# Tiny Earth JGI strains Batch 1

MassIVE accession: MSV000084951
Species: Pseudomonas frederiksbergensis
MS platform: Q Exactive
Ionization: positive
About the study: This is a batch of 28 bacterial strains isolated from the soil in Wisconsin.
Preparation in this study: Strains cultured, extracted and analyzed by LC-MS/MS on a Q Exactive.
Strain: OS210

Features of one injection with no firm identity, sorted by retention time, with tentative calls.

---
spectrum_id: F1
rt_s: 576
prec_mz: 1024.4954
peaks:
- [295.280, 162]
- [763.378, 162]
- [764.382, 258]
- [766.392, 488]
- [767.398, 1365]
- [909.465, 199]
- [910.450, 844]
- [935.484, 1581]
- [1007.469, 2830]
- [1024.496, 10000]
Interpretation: Ion formula probably C50H68N10NaO12+. What was isolated is the M+1 isotope of that ion.

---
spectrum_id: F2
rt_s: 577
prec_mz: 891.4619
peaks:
- [70.066, 10000, "C4H8N+"]
- [120.082, 2115, "C8H10N+"]
- [136.076, 2271, "C8H10NO+"]
- [155.082, 4521, "C7H11N2O2+"]
- [183.150, 4099, "C10H19N2O+"]
- [229.156, 2047, "C11H21N2O3+"]
- [326.209, 2834, "C16H28N3O4+"]
- [484.278, 3330]
- [566.331, 2499]
- [891.461, 3328, "precursor"]
Interpretation: Likely formula C45H62N8O11 ([M+H]+, ion C45H63N8O11+). Class: Carboxylic acids and derivatives. Estimated probability 0.84.
Ranked candidates for C45H62N8O11 [M+H]+: CCC(C)C(NC(=O)C1CCCN1C(=O)CNC(=O)C1CCCN1C(=O)C(Cc1ccccc1)NC(=O)C1CCCN1C(=O)C(N)Cc1ccc(O)cc1)C(=O)NC(C(=O)O)C(C)O (in silico) 13% | something else 87%

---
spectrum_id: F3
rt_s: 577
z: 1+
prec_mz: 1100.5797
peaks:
- [155.082, 4265, "C7H11N2O2+"]
- [183.150, 5176, "C10H19N2O+"]
- [217.134, 2542, "C13H17N2O+"]
- [230.114, 4536, "C9H16N3O4+"]
- [252.135, 2971, "C12H18N3O3+"]
- [337.224, 7578]
- [365.219, 5859]
- [594.326, 10000]
- [838.447, 3821]
- [1100.580, 6343, "precursor"]
Interpretation: Ion formula C55H78N11O13+; adduct and structure open. Estimated probability 0.98.

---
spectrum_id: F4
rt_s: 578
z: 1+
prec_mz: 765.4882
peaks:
- [70.066, 3081, "C4H8N+"]
- [86.097, 1561, "C5H12N+"]
- [147.077, 1705, "C5H11N2O3+"]
- [169.134, 1509, "C9H17N2O+"]
- [185.165, 1300, "C10H21N2O+"]
- [211.145, 793, "C11H19N2O2+"]
- [213.160, 1869, "C11H21N2O2+"]
- [244.130, 10000, "C10H18N3O4+"]
- [310.213, 1081, "C16H28N3O3+"]
- [440.252, 2084, "C20H34N5O6+"]
Interpretation: Likely formula C37H64N8O9 ([M+H]+, ion C37H65N8O9+). Estimated probability 0.76.

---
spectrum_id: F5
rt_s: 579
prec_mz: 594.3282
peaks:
- [70.066, 10000, "C4H8N+"]
- [136.076, 1260, "C8H10NO+"]
- [155.082, 4141, "C7H11N2O2+"]
- [183.150, 3640, "C10H19N2O+"]
- [230.114, 2345, "C9H16N3O4+"]
- [252.135, 1190, "C12H18N3O3+"]
- [317.146, 884, "C12H21N4O6+"]
- [337.224, 3533]
- [365.219, 2404]
- [594.328, 3599, "precursor"]
Interpretation: Tentatively CCC(C)C(NC(=O)C1CCCN1C(=O)CNC(=O)C1CCCN1)C(=O)N1CCCC1C(=O)NC(CC(N)=O)C(=O)O or a related isomer (C27H43N7O8, [M+H]+). Estimated probability 0.51.
Ranked candidates for C27H43N7O8 [M+H]+: CCC(C)C(NC(=O)C1CCCN1C(=O)CNC(=O)C1CCCN1)C(=O)N1CCCC1C(=O)NC(CC(N)=O)C(=O)O 20% | something else 80%

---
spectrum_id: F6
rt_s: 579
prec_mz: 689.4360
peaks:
- [70.066, 4021, "C4H8N+"]
- [110.072, 4578, "C5H8N3+"]
- [178.135, 1224, "C10H16N3+"]
- [183.150, 1066, "C10H19N2O+"]
- [211.145, 841, "C11H19N2O2+"]
- [223.156, 3960, "C11H19N4O+"]
- [229.155, 10000, "C11H21N2O3+"]
- [251.151, 4177]
- [439.293, 1470, "C22H39N4O5+"]
- [689.436, 1711, "precursor"]
Interpretation: Tentatively CC(C)CC(NC(=O)C1CCCN1C(=O)C(CC(C)C)NC(=O)C1CCCN1C(=O)C(CC(C)C)NC(=O)C(N)Cc1cnc[nH]1)C(=O)O or a related isomer (C34H56N8O7, [M+H]+). Estimated probability 0.51.
Ranked candidates for C34H56N8O7 [M+H]+: CC(C)CC(NC(=O)C1CCCN1C(=O)C(CC(C)C)NC(=O)C1CCCN1C(=O)C(CC(C)C)NC(=O)C(N)Cc1cnc[nH]1)C(=O)O 31% | CC(C)CC(N)C(=O)NC(Cc1cnc[nH]1)C(=O)NC(CC(C)C)C(=O)N1CCCC1C(=O)NC(CC(C)C)C(=O)N1CCCC1C(=O)O 4% | something else 65%

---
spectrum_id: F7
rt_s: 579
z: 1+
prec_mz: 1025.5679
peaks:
- [120.081, 4939, "C8H10N+"]
- [217.134, 3330, "C13H17N2O+"]
- [245.129, 4351, "C14H17N2O2+"]
- [342.182, 4922, "C19H24N3O3+"]
- [427.271, 2269]
- [455.267, 4336]
- [583.326, 5889]
- [682.393, 2363]
- [781.462, 3489]
- [827.432, 10000]
Interpretation: Ion formula probably C50H77N10O13+. Estimated probability 0.53.

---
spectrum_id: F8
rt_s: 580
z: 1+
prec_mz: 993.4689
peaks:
- [70.066, 7969, "C4H8N+"]
- [86.097, 2625, "C5H12N+"]
- [230.078, 6182, "C8H12N3O5+"]
- [233.129, 10000, "C13H17N2O2+"]
- [247.104, 3208, "C8H15N4O5+"]
- [261.124, 6343, "C14H17N2O3+"]
- [358.136, 4348]
- [376.188, 4241, "C19H26N3O5+"]
- [505.206, 3684]
- [618.290, 5181]
Interpretation: Likely formula C47H64N10O14 ([M+H]+, ion C47H65N10O14+). Estimated probability 0.72.
